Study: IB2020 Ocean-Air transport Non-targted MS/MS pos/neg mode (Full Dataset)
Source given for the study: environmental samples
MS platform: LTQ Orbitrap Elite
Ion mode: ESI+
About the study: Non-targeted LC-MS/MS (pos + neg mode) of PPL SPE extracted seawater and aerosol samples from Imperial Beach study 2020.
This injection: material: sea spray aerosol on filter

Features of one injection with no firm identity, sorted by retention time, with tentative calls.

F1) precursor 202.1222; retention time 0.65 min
low, 0-4% | 88.0751 [C4H10NO+] / 125.8785 / 142.1572 / 144.0802 [C10H10N+ (loss of C3H6O)] / 148.0169 / 160.0747 [C10H10NO+ (loss of C3H6)] / 184.0958
top, 50-100% | 202.1219 [precursor]
-> Best ion formula, uncertain: C13H16NO+.

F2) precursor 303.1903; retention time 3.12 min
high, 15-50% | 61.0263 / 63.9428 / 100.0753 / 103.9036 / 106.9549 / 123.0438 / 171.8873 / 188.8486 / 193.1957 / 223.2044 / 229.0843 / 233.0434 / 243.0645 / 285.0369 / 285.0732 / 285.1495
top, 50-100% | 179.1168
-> Small ions: 100.0753 C5H10NO+.

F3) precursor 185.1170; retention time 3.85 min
mid, 4-15% | 71.0491 [C4H7O+] / 81.0693 [C6H9+] / 93.0697 [C7H9+ (loss of C3H8O3)] / 97.0644 [C6H9O+ (loss of C4H8O2)] / 107.0853 [C8H11+ (loss of C2H6O3)] / 108.0318 / 118.9798 / 121.0645 [C8H9O+ (loss of C2H8O2)] / 125.8510 / 142.0765 / 143.0847 / 149.0588 / 153.0541 / 167.1254 / 170.0718 / 171.0649
high, 15-50% | 121.1006 [C9H13+ (loss of CH2O2 + H2O)] / 125.0589 [C7H9O2+ (loss of C3H8O)] / 125.0957 [C8H13O+ (loss of C2H4O2)] / 129.0692 / 139.0749 [C8H11O2+ (loss of C2H6O)] / 139.1111 [C9H15O+ (loss of CH2O2)] / 153.0908 [C9H13O2+ (loss of CH4O)] / 157.0639 / 157.1008 / 167.0696 / 167.1065 [C10H15O2+ (loss of H2O)]
top, 50-100% | 185.1160 [precursor]
-> C10H17O3+; most likely C10H16O3 as [M+H]+. No structure assigned.

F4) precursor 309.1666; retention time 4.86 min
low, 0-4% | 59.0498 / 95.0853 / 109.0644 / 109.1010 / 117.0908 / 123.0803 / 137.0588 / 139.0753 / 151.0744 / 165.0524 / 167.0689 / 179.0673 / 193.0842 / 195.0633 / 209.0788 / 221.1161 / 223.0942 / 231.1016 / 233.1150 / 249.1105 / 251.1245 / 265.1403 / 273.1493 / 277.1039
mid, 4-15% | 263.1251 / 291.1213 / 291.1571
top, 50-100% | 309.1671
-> Composition C15H26NaO5+; not identified further. Another ion of the same compound would help confirm this.

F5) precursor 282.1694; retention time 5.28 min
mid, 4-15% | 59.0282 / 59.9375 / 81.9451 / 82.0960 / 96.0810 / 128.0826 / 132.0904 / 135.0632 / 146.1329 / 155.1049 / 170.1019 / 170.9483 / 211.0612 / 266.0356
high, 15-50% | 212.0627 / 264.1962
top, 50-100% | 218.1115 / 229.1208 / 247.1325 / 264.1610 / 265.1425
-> Neutral losses: NH3 to 265.1425, H2O + NH3 to 247.1325.

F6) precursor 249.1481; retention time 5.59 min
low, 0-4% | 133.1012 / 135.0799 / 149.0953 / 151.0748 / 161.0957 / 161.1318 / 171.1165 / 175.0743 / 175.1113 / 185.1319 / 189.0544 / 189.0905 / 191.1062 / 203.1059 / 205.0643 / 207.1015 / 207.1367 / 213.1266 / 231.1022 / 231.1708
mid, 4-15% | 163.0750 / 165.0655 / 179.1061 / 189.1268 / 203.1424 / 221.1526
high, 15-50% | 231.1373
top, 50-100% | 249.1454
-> Neutral losses: H2O to 231.1373, CO to 221.1526, CH2O2 to 203.1424, C2H4O2 to 189.1268. Small ions: 171.1165 C13H15+, 161.1318 C12H17+, 151.0748 C9H11O2+, 149.0953 C10H13O+, 135.0799 C9H11O+.

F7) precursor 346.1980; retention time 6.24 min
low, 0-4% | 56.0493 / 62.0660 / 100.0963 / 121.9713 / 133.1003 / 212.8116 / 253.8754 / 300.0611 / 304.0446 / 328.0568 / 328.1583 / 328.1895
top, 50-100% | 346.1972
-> Composition C18H29NNaO4+; not identified further. Another ion of the same compound would help confirm this.

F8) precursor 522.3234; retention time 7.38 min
mid, 4-15% | 84.8996 / 107.0854 [C8H11+] / 109.0648 [C7H9O+] / 161.1333 / 171.1154 [C13H15+] / 173.1328 [C13H17+] / 199.1469 [C15H19+] / 200.1039 / 222.0797 / 227.1801 / 229.8500 / 241.1943 [C18H25+] / 255.2099 [C19H27+] / 269.1920 [C16H29OS+] / 273.0594 / 281.2259 [C21H29+] / 294.9458 / 321.1422 / 351.3071 [C23H43S+] / 397.3077 [C27H41O2+]
high, 15-50% | 126.0215 [C2H8NO3S+] / 145.1013 [C11H13+] / 159.1170 [C12H15+] / 250.1104 [C10H20NO4S+] / 253.1958 / 522.3195 [precursor]
top, 50-100% | 379.2977 [C27H39O+] / 504.3129 [C29H46NO4S+ (loss of H2O)]
-> C29H48NO5S+; most likely C29H51NO7S as [M+H-2H2O]+. No structure assigned. Class: Steroids and steroid derivatives.
Structure candidates for C29H51NO7S [M+H-2H2O]+, most likely first: CC(CCCC(C)C1CCC2C3C(O)CC4CC(O)CCC4(C)C3CC(O)C12C)C(=O)NCCS(=O)(=O)O, p=0.45; other, p=0.55

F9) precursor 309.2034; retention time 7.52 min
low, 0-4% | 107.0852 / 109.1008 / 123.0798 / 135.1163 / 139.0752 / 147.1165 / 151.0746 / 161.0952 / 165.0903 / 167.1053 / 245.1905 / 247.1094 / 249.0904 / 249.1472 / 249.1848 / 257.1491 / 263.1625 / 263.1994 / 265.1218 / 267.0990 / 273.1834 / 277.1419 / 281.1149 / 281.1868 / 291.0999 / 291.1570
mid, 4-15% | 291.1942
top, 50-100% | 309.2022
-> Neutral losses: C2H6O to 263.1625. Small ions: 161.0952 C11H13O+, 109.1008 C8H13+, 107.0852 C8H11+.

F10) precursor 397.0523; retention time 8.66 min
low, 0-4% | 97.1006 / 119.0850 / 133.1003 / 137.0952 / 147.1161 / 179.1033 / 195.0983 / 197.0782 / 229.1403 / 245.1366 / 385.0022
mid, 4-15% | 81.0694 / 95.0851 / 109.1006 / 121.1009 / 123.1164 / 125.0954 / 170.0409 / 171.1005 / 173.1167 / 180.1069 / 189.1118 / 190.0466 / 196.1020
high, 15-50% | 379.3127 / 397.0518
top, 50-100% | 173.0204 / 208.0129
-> Small ions: 171.1005 C9H15O3+, 109.1006 C8H13+, 95.0851 C7H11+, 81.0694 C6H9+.
